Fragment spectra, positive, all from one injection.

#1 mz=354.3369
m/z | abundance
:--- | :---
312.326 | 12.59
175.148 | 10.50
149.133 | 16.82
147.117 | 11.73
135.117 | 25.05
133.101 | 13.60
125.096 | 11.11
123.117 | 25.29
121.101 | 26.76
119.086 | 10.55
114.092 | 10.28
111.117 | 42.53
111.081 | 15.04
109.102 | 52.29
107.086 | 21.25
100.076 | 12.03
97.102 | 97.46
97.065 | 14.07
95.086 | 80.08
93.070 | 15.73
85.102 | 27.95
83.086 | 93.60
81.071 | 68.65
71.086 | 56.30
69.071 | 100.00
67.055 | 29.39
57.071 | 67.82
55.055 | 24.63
Small ions: 149.133 C11H17+, 147.117 C11H15+, 135.117 C10H15+, 125.096 C8H13O+, 123.117 C9H15+, 121.101 C9H13+, 119.086 C9H11+, 114.092 C6H12NO+, 111.117 C8H15+, 111.081 C7H11O+, 109.102 C8H13+, 107.086 C8H11+, 100.076 C5H10NO+, 97.102 C7H13+, 97.065 C6H9O+, 95.086 C7H11+, 93.070 C7H9+, 85.102 C6H13+, 83.086 C6H11+, 81.071 C6H9+, 71.086 C5H11+, 69.071 C5H9+, 67.055 C5H7+. Formula: undetermined. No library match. Retention 47.8 min.

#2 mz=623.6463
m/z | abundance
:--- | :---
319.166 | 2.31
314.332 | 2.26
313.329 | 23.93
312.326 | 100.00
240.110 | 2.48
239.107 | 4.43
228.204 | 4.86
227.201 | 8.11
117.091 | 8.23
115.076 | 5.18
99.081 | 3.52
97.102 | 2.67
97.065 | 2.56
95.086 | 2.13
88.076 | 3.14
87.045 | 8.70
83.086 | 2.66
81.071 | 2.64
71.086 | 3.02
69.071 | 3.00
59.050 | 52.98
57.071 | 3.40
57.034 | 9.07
The ion at 312.326 would be the monomer if this is a proton-bound dimer. Small ions: 117.091 C6H13O2+, 115.076 C6H11O2+, 87.045 C4H7O2+, 59.050 C3H7O+. Formula: undetermined. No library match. Retention 47.8 min.

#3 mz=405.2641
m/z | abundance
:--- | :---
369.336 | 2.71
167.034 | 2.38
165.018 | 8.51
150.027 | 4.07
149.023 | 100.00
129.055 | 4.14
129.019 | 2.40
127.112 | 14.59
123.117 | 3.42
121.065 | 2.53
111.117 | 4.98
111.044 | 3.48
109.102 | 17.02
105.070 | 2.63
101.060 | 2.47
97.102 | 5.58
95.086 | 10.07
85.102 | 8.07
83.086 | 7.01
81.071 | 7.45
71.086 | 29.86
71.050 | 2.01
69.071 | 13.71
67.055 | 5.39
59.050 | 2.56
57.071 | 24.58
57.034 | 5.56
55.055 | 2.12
Small ions: 127.112 C8H15O+, 109.102 C8H13+, 97.102 C7H13+, 95.086 C7H11+, 85.102 C6H13+, 83.086 C6H11+, 81.071 C6H9+, 71.086 C5H11+, 69.071 C5H9+, 67.055 C5H7+. Formula: undetermined. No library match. Retention 47.9 min.

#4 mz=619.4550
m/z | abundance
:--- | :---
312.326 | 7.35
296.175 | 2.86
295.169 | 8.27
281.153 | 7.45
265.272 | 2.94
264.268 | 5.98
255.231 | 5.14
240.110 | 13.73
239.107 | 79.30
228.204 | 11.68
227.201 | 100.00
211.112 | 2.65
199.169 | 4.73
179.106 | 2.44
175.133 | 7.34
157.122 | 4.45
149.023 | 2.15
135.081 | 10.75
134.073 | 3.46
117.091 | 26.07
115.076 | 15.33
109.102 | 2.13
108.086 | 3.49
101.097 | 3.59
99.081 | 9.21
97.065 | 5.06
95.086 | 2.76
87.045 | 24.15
Small ions: 135.081 C9H11O+, 117.091 C6H13O2+, 115.076 C6H11O2+, 99.081 C6H11O+, 97.065 C6H9O+, 87.045 C4H7O2+. Formula: undetermined. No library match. Retention 47.9 min.

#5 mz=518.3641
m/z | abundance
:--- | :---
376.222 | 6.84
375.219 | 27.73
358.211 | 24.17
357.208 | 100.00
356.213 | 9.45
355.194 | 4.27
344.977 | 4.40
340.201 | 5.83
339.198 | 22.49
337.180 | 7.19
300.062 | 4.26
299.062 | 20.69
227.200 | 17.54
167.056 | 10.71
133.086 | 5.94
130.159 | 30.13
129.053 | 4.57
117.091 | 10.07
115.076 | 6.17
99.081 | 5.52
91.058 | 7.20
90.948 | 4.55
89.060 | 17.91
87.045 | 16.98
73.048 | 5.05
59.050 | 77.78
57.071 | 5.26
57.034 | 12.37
Small ions: 130.159 C8H20N+, 117.091 C6H13O2+, 115.076 C6H11O2+, 99.081 C6H11O+, 89.060 C4H9O2+, 87.045 C4H7O2+, 59.050 C3H7O+. Possible markers: 89.060 (polyethylene glycol unit). Formula: undetermined. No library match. Retention 47.9 min.

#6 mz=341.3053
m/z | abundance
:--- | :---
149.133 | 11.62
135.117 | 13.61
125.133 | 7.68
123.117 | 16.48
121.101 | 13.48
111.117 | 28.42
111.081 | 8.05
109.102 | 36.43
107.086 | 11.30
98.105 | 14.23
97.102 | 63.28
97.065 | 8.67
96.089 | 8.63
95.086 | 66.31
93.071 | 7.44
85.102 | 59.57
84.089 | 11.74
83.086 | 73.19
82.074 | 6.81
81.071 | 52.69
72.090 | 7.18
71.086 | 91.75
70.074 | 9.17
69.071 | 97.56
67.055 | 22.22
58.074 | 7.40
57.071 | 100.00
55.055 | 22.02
Small ions: 135.117 C10H15+, 125.133 C9H17+, 123.117 C9H15+, 121.101 C9H13+, 111.117 C8H15+, 111.081 C7H11O+, 109.102 C8H13+, 107.086 C8H11+, 97.102 C7H13+, 97.065 C6H9O+, 95.086 C7H11+, 93.071 C7H9+, 85.102 C6H13+, 83.086 C6H11+, 81.071 C6H9+, 71.086 C5H11+, 69.071 C5H9+, 67.055 C5H7+. Formula: undetermined. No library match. Retention 47.9 min.

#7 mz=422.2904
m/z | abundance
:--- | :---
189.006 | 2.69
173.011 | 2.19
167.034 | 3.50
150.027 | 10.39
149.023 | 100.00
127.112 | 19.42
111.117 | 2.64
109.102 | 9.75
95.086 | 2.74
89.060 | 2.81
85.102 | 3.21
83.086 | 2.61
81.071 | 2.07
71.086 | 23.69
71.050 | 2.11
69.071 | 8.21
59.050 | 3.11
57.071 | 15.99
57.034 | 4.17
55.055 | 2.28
Small ions: 127.112 C8H15O+, 109.102 C8H13+, 71.086 C5H11+, 69.071 C5H9+. Formula: undetermined. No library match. Retention 47.9 min.

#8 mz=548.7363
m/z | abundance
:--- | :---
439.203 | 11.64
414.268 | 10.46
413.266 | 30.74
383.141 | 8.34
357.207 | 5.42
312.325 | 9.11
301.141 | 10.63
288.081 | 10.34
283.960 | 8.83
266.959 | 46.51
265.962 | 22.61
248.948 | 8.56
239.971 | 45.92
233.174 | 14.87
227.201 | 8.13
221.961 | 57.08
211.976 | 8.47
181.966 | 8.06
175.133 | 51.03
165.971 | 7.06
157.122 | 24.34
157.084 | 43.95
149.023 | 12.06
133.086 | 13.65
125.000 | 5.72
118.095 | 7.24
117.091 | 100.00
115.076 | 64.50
Small ions: 117.091 C6H13O2+, 115.076 C6H11O2+. Formula: undetermined. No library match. Retention 47.9 min.

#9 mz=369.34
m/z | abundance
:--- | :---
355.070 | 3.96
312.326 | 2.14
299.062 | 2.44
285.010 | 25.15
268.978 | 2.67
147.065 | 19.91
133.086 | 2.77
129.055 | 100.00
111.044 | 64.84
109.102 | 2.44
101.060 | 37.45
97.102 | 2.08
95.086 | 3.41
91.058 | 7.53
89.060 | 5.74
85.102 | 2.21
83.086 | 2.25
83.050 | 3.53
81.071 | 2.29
Small ions: 129.055 C6H9O3+, 111.044 C6H7O2+, 101.060 C5H9O2+, 89.060 C4H9O2+. Formula: undetermined. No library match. Retention 47.9 min.

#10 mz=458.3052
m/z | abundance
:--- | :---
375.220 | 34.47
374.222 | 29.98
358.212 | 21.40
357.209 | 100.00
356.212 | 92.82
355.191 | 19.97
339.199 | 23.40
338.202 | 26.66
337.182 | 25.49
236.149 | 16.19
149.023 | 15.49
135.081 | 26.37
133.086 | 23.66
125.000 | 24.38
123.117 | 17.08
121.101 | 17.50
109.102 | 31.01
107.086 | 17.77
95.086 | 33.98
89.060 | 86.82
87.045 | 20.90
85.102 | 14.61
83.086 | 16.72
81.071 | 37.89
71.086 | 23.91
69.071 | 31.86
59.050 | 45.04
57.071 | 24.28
Small ions: 123.117 C9H15+, 121.101 C9H13+, 109.102 C8H13+, 107.086 C8H11+, 95.086 C7H11+, 89.060 C4H9O2+, 87.045 C4H7O2+, 85.102 C6H13+, 83.086 C6H11+, 81.071 C6H9+, 71.086 C5H11+, 69.071 C5H9+, 59.050 C3H7O+. Possible markers: 89.060 (polyethylene glycol unit). Formula: undetermined. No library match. Retention 47.9 min.

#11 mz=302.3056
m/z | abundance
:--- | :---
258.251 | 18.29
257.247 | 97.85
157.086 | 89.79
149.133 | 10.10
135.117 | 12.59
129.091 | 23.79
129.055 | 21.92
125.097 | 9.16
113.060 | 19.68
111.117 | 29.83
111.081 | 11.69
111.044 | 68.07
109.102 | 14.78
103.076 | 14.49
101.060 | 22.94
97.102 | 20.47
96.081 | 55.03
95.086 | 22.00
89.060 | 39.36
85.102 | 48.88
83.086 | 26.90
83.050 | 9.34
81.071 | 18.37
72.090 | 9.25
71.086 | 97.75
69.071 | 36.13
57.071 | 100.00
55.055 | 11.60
Small ions: 103.076 C5H11O2+, 101.060 C5H9O2+, 97.102 C7H13+, 96.081 C6H10N+, 95.086 C7H11+, 89.060 C4H9O2+, 85.102 C6H13+, 83.086 C6H11+, 83.050 C5H7O+, 81.071 C6H9+, 71.086 C5H11+, 69.071 C5H9+. Possible markers: 89.060 (polyethylene glycol unit). Formula: undetermined. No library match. Retention 47.9 min.

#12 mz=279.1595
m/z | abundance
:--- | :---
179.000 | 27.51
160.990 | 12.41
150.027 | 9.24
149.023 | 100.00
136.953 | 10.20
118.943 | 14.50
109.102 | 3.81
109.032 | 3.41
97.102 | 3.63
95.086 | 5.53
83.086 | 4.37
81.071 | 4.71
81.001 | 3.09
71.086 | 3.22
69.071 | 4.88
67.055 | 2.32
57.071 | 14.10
Small ions: 95.086 C7H11+. Formula: undetermined. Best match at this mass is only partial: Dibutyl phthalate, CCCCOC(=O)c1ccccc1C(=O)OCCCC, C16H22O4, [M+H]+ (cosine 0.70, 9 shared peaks). Retention 47.9 min.

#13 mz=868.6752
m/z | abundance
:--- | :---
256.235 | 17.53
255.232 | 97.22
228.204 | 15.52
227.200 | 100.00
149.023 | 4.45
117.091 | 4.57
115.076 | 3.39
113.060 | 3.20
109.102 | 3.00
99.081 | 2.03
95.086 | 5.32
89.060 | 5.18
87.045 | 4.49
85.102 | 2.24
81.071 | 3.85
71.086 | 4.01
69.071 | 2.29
Small ions: 95.086 C7H11+, 89.060 C4H9O2+. Formula: undetermined. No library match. Retention 47.9 min.

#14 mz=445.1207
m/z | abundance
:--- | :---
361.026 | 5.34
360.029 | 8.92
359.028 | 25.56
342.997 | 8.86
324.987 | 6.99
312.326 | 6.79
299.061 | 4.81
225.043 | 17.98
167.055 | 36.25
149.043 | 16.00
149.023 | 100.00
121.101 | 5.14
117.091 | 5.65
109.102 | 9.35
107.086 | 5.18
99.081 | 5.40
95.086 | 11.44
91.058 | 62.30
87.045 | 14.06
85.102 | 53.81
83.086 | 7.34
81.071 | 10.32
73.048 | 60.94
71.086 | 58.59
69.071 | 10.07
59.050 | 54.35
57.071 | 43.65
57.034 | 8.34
Small ions: 121.101 C9H13+, 117.091 C6H13O2+, 109.102 C8H13+, 107.086 C8H11+, 99.081 C6H11O+, 95.086 C7H11+, 87.045 C4H7O2+, 85.102 C6H13+, 83.086 C6H11+, 81.071 C6H9+, 71.086 C5H11+, 69.071 C5H9+, 59.050 C3H7O+, 57.034 C3H5O+. Formula: undetermined. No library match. Retention 47.9 min.

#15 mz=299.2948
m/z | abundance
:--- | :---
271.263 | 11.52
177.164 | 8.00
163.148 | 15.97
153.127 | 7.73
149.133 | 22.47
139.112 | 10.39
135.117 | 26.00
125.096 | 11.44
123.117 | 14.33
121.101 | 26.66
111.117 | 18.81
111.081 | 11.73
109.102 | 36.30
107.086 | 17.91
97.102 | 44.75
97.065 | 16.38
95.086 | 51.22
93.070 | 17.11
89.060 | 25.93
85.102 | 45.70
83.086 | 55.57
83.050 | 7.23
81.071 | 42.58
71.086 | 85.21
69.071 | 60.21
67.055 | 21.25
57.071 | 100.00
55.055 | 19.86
Small ions: 111.117 C8H15+, 97.102 C7H13+, 97.065 C6H9O+, 95.086 C7H11+, 93.070 C7H9+, 89.060 C4H9O2+, 85.102 C6H13+, 83.086 C6H11+, 83.050 C5H7O+, 81.071 C6H9+, 71.086 C5H11+, 69.071 C5H9+, 67.055 C5H7+. Possible markers: 89.060 (polyethylene glycol unit). Formula: undetermined. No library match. Retention 48.0 min.

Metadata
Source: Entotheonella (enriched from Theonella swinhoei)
MS platform: Q Exactive
Preparation in this study: Whole sponge extracts and extracts of Entotheonella-enriched cell fractions from differential centrifugation; UPLC-MS/MS or nanoLC-MS/MS on a Q Exactive.
Study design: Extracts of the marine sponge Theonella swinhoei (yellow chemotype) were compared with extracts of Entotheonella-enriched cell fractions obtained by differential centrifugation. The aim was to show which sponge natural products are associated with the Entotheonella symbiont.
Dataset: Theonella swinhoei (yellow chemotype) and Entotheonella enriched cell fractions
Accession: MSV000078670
